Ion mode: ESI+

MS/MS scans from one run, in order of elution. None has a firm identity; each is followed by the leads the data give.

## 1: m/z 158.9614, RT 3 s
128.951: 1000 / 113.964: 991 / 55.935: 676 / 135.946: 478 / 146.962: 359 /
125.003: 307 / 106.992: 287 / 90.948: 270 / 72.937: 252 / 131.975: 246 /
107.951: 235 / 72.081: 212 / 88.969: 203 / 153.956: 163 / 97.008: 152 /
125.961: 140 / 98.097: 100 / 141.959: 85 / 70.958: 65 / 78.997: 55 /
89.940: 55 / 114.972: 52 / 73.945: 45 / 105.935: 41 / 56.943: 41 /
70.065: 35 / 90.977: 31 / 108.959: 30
Likely inorganic or metal-containing ion.

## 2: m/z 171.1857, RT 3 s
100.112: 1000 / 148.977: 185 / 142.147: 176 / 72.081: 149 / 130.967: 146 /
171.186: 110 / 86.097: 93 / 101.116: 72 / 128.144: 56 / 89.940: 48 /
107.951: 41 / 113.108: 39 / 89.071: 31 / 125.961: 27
Ion C10H23N2+, likely [M+H]+ of C10H22N2; structure open.
Fragment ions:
  72.081 C4H10N+ (loss of C6H13N)
  86.097 C5H12N+ (loss of C5H11N)
  100.112 C6H14N+ (loss of C4H9N)
  128.144 C8H18N+ (loss of C2H5N)
  171.186 C10H23N2+ (precursor)

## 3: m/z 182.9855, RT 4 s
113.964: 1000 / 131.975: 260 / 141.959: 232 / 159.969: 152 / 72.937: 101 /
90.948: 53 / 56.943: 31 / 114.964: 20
Likely inorganic or metal-containing ion.

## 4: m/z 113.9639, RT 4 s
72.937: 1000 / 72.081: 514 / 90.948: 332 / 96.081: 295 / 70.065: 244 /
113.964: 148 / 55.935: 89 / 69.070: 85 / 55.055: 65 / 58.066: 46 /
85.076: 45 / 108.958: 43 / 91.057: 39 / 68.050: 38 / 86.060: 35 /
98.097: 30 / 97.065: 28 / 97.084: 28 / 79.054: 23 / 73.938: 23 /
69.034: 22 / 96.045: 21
Probably not a sample metabolite as such: iron adduct ion, FeC2H4NO+. This scan alone may not settle the call.

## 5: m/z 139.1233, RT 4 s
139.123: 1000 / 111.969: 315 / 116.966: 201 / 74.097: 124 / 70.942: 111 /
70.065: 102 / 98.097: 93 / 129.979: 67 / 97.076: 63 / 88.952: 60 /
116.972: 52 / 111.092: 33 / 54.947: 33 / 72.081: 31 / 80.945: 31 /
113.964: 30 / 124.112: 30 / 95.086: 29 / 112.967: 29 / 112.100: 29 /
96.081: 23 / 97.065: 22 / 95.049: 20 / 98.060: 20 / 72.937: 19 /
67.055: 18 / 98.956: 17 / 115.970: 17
Tentative composition C8H15N2+. The call may need more than this one scan.

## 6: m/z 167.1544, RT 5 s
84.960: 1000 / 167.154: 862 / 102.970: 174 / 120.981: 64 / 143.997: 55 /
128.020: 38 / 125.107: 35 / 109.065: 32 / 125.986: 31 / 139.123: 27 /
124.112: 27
Tentative composition C10H19N2+. The call may need more than this one scan. Much of the strong signal is not assigned to this ion.

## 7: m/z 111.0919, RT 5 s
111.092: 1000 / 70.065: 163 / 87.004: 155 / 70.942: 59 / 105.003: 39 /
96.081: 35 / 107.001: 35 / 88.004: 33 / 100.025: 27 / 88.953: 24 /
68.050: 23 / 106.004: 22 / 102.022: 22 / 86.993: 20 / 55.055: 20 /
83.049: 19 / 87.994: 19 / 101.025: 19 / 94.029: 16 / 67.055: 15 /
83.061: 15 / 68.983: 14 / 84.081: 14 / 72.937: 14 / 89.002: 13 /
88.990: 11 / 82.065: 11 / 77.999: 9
Composition C6H11N2+; not identified further. This scan alone may not settle the call.

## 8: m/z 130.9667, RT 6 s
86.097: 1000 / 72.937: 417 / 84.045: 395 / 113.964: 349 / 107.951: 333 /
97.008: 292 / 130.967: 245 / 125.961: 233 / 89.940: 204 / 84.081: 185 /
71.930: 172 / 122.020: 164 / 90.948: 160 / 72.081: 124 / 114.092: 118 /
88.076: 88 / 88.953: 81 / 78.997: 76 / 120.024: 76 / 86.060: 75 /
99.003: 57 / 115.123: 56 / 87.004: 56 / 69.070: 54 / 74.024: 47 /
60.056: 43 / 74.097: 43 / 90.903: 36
Probably not a sample metabolite as such: iron adduct ion, FeC2H5NO2+.

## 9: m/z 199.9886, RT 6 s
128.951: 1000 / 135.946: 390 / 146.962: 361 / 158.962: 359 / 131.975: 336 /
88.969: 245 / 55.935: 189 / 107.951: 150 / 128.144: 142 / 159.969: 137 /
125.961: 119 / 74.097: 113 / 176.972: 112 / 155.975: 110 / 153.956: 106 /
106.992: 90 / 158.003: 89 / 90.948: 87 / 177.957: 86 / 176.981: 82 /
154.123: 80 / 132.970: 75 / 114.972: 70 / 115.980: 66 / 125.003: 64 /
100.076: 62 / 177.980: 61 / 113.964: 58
Likely inorganic or metal-containing ion.

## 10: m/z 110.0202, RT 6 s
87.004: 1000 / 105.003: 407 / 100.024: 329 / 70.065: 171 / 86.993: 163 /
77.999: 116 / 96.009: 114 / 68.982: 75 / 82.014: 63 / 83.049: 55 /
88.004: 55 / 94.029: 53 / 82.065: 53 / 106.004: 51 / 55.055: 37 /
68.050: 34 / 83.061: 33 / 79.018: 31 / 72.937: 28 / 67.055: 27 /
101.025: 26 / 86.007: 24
Probably not a sample metabolite as such: magnesium adduct ion, MgC2H4N3O+.

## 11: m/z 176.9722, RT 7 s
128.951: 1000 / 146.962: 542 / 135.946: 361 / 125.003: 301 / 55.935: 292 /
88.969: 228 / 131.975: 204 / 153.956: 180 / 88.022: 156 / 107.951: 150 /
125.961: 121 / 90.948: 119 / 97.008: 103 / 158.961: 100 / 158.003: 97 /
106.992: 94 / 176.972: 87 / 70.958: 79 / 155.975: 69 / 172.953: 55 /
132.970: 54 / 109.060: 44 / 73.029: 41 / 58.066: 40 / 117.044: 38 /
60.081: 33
Likely inorganic or metal-containing ion.

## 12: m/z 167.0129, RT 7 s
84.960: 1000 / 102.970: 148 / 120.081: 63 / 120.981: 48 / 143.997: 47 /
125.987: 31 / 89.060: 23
Likely inorganic or metal-containing ion.

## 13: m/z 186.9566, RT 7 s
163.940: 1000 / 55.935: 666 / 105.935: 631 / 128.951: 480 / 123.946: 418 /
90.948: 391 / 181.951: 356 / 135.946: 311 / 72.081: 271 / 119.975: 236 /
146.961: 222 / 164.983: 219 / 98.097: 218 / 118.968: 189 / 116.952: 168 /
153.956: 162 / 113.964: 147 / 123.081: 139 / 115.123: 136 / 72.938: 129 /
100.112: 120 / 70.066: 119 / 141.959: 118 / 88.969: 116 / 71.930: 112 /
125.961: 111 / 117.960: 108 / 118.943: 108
Likely inorganic or metal-containing ion.

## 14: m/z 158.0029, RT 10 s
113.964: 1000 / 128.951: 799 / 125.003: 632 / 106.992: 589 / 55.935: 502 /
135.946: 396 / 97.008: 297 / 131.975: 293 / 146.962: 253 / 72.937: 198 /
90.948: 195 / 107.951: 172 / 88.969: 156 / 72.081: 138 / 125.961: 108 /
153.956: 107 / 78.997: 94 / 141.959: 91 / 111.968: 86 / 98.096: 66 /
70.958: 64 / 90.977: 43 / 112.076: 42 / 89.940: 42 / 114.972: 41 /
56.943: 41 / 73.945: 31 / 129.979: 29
Likely inorganic or metal-containing ion. This scan alone may not settle the call.

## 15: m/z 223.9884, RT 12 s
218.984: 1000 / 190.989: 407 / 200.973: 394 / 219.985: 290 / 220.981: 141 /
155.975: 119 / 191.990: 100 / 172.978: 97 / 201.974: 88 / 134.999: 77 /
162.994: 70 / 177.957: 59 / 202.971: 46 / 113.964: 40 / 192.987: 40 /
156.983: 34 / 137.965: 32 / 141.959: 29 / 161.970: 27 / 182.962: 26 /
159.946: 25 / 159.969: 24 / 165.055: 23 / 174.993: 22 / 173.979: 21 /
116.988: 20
Likely metal adduct ion.

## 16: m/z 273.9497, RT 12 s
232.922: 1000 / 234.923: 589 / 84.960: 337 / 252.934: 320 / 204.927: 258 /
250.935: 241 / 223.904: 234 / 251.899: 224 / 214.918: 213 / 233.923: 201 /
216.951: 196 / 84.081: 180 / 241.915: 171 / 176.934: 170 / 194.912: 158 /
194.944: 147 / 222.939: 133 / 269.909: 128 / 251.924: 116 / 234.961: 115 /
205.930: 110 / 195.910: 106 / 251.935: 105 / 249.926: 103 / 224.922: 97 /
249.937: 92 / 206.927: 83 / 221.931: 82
Likely inorganic or metal-containing ion.

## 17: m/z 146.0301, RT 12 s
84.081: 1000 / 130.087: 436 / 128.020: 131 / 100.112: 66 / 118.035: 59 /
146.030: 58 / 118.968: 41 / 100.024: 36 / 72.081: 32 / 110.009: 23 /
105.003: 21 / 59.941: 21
Probably not a sample metabolite as such: magnesium adduct ion, MgC3H8NO4+.

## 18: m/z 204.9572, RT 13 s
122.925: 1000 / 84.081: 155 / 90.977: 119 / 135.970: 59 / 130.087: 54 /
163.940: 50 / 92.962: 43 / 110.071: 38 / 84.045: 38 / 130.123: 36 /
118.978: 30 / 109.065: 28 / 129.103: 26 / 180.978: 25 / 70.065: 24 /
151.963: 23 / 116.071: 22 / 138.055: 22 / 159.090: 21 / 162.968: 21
No formula scored well. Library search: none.

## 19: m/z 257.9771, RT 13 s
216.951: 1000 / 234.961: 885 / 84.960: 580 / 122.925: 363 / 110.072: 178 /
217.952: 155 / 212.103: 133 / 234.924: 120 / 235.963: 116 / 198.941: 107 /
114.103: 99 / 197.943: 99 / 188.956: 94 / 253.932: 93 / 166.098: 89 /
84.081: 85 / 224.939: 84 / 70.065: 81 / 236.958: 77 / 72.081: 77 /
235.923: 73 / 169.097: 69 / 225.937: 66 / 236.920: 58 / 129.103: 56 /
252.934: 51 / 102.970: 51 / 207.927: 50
Likely inorganic or metal-containing ion.
